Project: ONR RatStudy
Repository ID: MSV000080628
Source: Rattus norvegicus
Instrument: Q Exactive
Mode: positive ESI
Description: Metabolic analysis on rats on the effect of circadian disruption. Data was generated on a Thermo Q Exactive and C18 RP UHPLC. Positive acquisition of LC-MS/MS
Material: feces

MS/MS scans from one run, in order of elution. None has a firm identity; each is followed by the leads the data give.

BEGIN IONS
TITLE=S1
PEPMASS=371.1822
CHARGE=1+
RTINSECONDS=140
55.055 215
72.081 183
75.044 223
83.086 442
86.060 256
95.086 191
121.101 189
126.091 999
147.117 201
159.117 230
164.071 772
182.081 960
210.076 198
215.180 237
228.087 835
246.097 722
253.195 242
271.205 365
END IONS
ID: By mass alone: 159.117 C12H15+, 147.117 C11H15+, 95.086 C7H11+, 86.060 C4H8NO+, 83.086 C6H11+, 75.044 C3H7O2+, 72.081 C4H10N+, 55.055 C4H7+. Formula candidates: C17H27N2O7+ (score 0.12, explains 91%).

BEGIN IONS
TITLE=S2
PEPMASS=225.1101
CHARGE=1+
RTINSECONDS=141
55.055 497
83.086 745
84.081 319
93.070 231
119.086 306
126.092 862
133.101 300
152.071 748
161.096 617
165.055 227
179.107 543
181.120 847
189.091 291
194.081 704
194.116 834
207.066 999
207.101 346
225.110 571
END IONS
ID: Precursor loses H2O to 207.101, CO2 to 181.120. By mass alone: 84.081 C5H10N+, 83.086 C6H11+, 55.055 C4H7+.

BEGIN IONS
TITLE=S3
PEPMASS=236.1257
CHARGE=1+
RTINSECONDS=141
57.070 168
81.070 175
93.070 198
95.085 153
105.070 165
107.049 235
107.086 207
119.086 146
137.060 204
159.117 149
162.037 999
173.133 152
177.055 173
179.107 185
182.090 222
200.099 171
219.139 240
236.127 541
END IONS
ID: Ion formula C11H19NNaO3+; adduct and structure open. This ion alone may not settle the call.
Peak formulas, by exact mass: 236.127 precursor; 179.107 C11H15O2+ (loss of H4NNaO); 137.060 C8H9O2+ (loss of C3H10NNaO); 119.086 C9H11+; 107.086 C8H11+; 107.049 C7H7O+; 105.070 C8H9+; 95.085 C7H11+; 93.070 C7H9+; 81.070 C6H9+; 57.070 C4H9+

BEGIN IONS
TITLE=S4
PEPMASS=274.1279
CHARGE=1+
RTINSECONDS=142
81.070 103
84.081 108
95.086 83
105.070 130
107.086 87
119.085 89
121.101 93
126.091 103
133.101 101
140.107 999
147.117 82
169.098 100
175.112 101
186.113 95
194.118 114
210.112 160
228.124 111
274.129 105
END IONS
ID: Ion formula probably C12H20NO6+.
Peak formulas, by exact mass: 274.129 precursor; 228.124 C11H18NO4+ (loss of CH2O2); 210.112 C11H16NO3+ (loss of CH2O2 + H2O); 194.118 C11H16NO2+ (loss of CH4O4); 186.113 C9H16NO3+ (loss of C3H4O3); 147.117 C11H15+; 140.107 C8H14NO+; 126.091 C7H12NO+; 119.085 C9H11+; 107.086 C8H11+; 105.070 C8H9+; 95.086 C7H11+; 84.081 C5H10N+; 81.070 C6H9+

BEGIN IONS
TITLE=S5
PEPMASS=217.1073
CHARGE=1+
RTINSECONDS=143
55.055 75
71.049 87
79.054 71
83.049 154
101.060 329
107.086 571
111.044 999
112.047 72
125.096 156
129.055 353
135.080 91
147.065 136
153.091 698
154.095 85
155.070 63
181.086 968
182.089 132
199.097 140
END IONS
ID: C10H17O5+; most likely C10H16O5 as [M+H]+. No structure assigned.
Peak formulas, by exact mass: 199.097 C10H15O4+ (loss of H2O); 181.086 C10H13O3+ (loss of 2 H2O); 155.070 C8H11O3+ (loss of C2H6O2); 153.091 C9H13O2+ (loss of CH2O2 + H2O); 147.065 C6H11O4+ (loss of C4H6O); 135.080 C9H11O+ (loss of CH6O4); 129.055 C6H9O3+ (loss of C4H8O2); 125.096 C8H13O+ (loss of C2H4O4); 111.044 C6H7O2+; 107.086 C8H11+; 101.060 C5H9O2+; 83.049 C5H7O+; 79.054 C6H7+; 71.049 C4H7O+; 55.055 C4H7+

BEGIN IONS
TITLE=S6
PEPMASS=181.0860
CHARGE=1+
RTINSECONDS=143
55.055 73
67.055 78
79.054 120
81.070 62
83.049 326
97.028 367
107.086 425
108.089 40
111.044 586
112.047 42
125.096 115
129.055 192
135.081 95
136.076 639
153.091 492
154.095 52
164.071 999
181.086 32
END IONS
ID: Ion formula probably C10H13O3+.
Peak formulas, by exact mass: 181.086 precursor; 153.091 C9H13O2+ (loss of CO); 135.081 C9H11O+ (loss of CH2O2); 129.055 C6H9O3+ (loss of C4H4); 125.096 C8H13O+ (loss of C2O2); 111.044 C6H7O2+ (loss of C4H6O); 107.086 C8H11+ (loss of C2H2O3); 97.028 C5H5O2+ (loss of C5H8O); 83.049 C5H7O+ (loss of C5H6O2); 81.070 C6H9+; 79.054 C6H7+; 67.055 C5H7+; 55.055 C4H7+

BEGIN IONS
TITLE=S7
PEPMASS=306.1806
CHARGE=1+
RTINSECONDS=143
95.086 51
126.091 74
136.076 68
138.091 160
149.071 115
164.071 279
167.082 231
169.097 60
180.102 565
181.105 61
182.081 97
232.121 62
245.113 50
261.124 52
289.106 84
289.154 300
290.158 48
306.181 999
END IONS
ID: Ion formula C16H24N3O3+; adduct and structure open. This scan alone may not settle the call.
Peak formulas, by exact mass: 306.181 precursor; 289.154 C16H21N2O3+ (loss of NH3); 261.124 C14H17N2O3+ (loss of C2H7N); 232.121 C13H16N2O2+•; 182.081 C9H12NO3+; 180.102 C10H14NO2+; 169.097 C8H13N2O2+; 167.082 C8H11N2O2+; 164.071 C9H10NO2+; 149.071 C8H9N2O+; 138.091 C8H12NO+; 136.076 C8H10NO+; 126.091 C7H12NO+; 95.086 C7H11+

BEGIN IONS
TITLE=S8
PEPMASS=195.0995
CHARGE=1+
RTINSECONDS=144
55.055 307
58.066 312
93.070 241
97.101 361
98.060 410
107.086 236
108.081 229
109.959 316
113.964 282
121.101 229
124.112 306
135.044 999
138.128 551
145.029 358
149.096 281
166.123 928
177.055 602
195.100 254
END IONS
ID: Ion formula probably C9H16NaO3+. The call may need more than this one scan. Some main peaks are unassigned, so the spectrum may be mixed.

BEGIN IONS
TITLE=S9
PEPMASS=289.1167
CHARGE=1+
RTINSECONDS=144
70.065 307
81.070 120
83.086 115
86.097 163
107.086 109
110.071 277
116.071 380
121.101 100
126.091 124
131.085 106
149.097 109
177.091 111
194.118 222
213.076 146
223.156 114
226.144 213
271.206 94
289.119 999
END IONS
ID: By mass alone: 149.097 C10H13O+, 131.085 C10H11+, 116.071 C5H10NO2+, 107.086 C8H11+, 86.097 C5H12N+, 83.086 C6H11+, 81.070 C6H9+, 70.065 C4H8N+.

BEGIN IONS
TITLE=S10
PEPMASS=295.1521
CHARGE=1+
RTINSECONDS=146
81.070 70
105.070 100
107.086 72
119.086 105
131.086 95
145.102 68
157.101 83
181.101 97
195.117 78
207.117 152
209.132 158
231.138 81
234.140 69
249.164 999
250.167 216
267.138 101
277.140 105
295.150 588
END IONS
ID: By mass alone: 157.101 C12H13+, 145.102 C11H13+, 131.086 C10H11+, 119.086 C9H11+, 107.086 C8H11+, 105.070 C8H9+, 81.070 C6H9+. Formula candidates: C12H27N2O2S2+ (score 0.17, explains 84%).

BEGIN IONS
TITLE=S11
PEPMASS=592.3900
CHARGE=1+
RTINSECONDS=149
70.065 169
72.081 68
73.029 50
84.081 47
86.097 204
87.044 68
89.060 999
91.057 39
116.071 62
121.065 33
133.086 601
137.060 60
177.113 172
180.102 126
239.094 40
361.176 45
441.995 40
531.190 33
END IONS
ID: Ion formula probably C26H58NO13+.
Peak formulas, by exact mass: 180.102 C10H14NO2+; 177.113 C8H17O4+; 137.060 C8H9O2+; 89.060 C4H9O2+; 87.044 C4H7O2+; 73.029 C3H5O2+

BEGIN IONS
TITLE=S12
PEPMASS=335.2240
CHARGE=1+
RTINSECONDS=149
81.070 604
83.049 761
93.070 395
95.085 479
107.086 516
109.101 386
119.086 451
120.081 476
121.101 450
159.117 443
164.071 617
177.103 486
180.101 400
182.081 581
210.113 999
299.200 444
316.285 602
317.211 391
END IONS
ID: By mass alone: 159.117 C12H15+, 120.081 C8H10N+, 119.086 C9H11+, 109.101 C8H13+, 107.086 C8H11+, 95.085 C7H11+, 93.070 C7H9+, 81.070 C6H9+.

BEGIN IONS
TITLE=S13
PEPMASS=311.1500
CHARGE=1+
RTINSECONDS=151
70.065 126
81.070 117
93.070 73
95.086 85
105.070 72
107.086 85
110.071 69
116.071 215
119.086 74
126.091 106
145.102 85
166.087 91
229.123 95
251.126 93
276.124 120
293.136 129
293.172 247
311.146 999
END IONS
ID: By mass alone: 145.102 C11H13+, 119.086 C9H11+, 116.071 C5H10NO2+, 107.086 C8H11+, 105.070 C8H9+, 95.086 C7H11+, 93.070 C7H9+, 81.070 C6H9+, 70.065 C4H8N+.

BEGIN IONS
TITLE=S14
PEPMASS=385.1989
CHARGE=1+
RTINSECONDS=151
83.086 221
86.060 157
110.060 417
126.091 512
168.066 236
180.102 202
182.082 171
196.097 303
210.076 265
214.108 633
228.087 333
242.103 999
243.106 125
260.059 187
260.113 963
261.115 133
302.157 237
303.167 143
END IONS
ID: Ion formula probably C21H30NaO5+. The call may need more than this one scan. Some main peaks are unassigned, so the spectrum may be mixed.

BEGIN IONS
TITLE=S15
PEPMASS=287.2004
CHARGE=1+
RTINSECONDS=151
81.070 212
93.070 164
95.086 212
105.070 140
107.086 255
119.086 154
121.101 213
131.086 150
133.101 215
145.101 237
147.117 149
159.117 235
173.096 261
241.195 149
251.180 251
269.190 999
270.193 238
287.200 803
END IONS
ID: Precursor loses H2O to 269.190, 2 H2O to 251.180, CH2O2 to 241.195. By mass alone: 159.117 C12H15+, 147.117 C11H15+, 145.101 C11H13+, 131.086 C10H11+, 119.086 C9H11+, 107.086 C8H11+, 105.070 C8H9+, 95.086 C7H11+, 93.070 C7H9+, 81.070 C6H9+.

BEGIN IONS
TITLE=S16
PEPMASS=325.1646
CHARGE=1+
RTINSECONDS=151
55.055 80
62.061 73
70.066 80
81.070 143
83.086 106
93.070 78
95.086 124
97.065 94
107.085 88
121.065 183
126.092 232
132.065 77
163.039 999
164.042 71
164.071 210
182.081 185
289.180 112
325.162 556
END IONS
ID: By mass alone: 132.065 C5H10NO3+, 107.085 C8H11+, 95.086 C7H11+, 93.070 C7H9+, 83.086 C6H11+, 81.070 C6H9+, 70.066 C4H8N+, 62.061 C2H8NO+, 55.055 C4H7+. Formula candidates: C11H26N4O5P+ (score 0.18, explains 95%).

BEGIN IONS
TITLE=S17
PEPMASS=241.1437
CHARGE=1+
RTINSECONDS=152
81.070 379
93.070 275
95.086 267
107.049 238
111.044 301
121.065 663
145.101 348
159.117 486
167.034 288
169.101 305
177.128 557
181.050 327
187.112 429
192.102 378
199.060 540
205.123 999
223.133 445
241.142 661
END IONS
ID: C13H21O4+; most likely C13H20O4 as [M+H]+. No structure assigned.
Peak formulas, by exact mass: 241.142 precursor; 223.133 C13H19O3+ (loss of H2O); 205.123 C13H17O2+ (loss of 2 H2O); 187.112 C13H15O+ (loss of 3 H2O); 177.128 C12H17O+ (loss of CH2O2 + H2O); 169.101 C13H13+ (loss of H8O4); 159.117 C12H15+ (loss of CH6O4); 145.101 C11H13+ (loss of C2H8O4); 121.065 C8H9O+; 111.044 C6H7O2+; 107.049 C7H7O+; 95.086 C7H11+; 93.070 C7H9+; 81.070 C6H9+

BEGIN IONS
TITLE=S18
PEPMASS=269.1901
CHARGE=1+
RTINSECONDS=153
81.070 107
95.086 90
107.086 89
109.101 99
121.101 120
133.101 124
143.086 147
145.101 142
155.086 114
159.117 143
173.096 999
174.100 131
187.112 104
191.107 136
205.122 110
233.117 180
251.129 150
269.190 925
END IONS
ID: Ion formula probably C19H25O+.
Peak formulas, by exact mass: 269.190 precursor; 187.112 C13H15O+ (loss of C6H10); 173.096 C12H13O+ (loss of C7H12); 159.117 C12H15+; 155.086 C12H11+; 145.101 C11H13+; 143.086 C11H11+; 109.101 C8H13+; 107.086 C8H11+; 95.086 C7H11+; 81.070 C6H9+

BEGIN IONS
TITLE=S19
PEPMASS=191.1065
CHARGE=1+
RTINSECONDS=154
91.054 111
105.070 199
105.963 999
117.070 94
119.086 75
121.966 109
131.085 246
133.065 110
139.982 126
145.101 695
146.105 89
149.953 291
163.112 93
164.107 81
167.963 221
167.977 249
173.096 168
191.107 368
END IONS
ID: Ion formula C12H15O2+; adduct and structure open. Some main peaks are unassigned, so the spectrum may be mixed.

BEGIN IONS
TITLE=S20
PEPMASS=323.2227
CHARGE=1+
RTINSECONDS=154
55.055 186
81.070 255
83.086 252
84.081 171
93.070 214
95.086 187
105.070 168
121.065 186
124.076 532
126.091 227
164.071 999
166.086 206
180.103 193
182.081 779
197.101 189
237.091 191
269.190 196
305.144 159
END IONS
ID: Precursor loses 3 H2O to 269.190. By mass alone: 105.070 C8H9+, 95.086 C7H11+, 93.070 C7H9+, 84.081 C5H10N+, 83.086 C6H11+, 81.070 C6H9+, 55.055 C4H7+.

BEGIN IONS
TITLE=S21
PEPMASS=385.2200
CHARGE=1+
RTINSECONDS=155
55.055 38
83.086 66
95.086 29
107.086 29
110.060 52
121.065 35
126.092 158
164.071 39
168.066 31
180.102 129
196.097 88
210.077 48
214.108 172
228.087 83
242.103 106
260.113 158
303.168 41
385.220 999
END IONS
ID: By mass alone: 121.065 C8H9O+, 107.086 C8H11+, 95.086 C7H11+, 83.086 C6H11+, 55.055 C4H7+.

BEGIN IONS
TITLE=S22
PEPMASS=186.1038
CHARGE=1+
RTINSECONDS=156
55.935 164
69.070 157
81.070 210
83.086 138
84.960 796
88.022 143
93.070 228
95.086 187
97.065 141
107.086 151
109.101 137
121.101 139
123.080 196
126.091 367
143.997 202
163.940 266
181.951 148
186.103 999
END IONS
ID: By mass alone: 109.101 C8H13+, 107.086 C8H11+, 95.086 C7H11+, 93.070 C7H9+, 83.086 C6H11+, 81.070 C6H9+, 69.070 C5H9+.

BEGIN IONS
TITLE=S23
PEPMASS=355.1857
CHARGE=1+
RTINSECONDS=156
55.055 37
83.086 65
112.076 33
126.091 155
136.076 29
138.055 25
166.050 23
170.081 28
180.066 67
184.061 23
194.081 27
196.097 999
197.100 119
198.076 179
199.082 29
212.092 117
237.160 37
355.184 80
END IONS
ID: Ion formula probably C20H28NaO4+. This ion alone may not settle the call. Some main peaks are unassigned, so the spectrum may be mixed.

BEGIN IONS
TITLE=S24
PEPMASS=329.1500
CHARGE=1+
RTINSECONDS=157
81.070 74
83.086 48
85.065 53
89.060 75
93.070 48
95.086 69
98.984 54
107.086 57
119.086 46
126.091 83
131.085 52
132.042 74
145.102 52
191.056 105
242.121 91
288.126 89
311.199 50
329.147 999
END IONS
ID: By mass alone: 145.102 C11H13+, 131.085 C10H11+, 119.086 C9H11+, 107.086 C8H11+, 95.086 C7H11+, 93.070 C7H9+, 89.060 C4H9O2+, 83.086 C6H11+, 81.070 C6H9+.

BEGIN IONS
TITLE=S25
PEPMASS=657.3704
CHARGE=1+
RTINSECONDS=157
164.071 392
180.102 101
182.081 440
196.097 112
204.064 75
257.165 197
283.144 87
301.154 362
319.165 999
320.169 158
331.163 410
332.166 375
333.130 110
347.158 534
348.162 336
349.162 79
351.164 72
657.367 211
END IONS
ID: Ion formula probably C28H58NaO15+. This ion alone may not settle the call.
